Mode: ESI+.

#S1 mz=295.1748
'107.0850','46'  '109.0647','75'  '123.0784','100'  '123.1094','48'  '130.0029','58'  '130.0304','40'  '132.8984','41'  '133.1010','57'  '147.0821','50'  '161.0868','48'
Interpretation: Unassigned. Elutes at 28.6 min.

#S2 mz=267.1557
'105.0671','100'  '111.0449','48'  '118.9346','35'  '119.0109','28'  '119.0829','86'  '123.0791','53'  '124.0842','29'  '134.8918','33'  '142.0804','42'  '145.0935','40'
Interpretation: Unassigned. Elutes at 28.6 min.

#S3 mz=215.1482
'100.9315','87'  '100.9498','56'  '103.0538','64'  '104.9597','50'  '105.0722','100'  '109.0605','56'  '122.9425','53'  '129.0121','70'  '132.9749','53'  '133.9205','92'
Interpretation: Not annotated. Elutes at 28.7 min.

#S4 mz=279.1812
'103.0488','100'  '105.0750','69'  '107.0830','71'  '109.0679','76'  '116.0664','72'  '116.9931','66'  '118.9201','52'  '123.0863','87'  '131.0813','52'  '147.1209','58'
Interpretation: By mass alone: 131.0813 C5H11N2O2+. Elutes at 28.8 min.

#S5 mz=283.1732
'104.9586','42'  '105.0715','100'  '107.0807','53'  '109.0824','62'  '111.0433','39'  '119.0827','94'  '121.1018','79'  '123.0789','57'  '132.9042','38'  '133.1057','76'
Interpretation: No annotation. Elutes at 28.9 min.

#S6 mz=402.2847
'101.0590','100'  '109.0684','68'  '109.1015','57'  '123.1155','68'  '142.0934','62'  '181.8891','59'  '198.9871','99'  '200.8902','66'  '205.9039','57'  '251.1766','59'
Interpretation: By mass alone: 109.1015 C8H13+. Elutes at 29.0 min.

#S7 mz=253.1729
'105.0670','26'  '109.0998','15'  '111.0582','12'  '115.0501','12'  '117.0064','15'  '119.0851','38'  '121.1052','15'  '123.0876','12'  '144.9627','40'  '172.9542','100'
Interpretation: By mass alone: 119.0851 C9H11+. Elutes at 29.2 min.

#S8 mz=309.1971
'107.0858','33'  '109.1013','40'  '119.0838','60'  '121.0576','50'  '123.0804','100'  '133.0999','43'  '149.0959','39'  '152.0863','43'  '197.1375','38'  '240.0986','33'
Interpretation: By mass alone: 149.0959 C10H13O+, 109.1013 C8H13+, 107.0858 C8H11+. Elutes at 29.2 min.

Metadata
Listed for the study as a whole: rat, mouse
Acquired on: 6530 QTOF/MS
Preparation in this study: Plasma samples from orally dosed animals analysed by LC-MS/MS on an Agilent 6530 QTOF.
Sample: material: plasma; time: 4 h
Study: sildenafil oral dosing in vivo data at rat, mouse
